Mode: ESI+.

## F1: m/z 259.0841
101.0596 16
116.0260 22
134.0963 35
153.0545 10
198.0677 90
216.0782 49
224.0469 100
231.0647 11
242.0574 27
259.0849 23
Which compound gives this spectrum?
Assigned ions: 224.0469 C11H11ClNO2+, 198.0677 C10H13ClNO+. Ion formula probably C11H16ClN2O3+. (p = 0.71). tR 225 s.

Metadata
Organism: Alternaria
MS platform: Q Exactive
Time: 3 weeks
Method: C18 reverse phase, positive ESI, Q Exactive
Material: fungal culture extract
Extract: ethyl acetate
Dataset: Chemical and Genetic Fungal Diversity
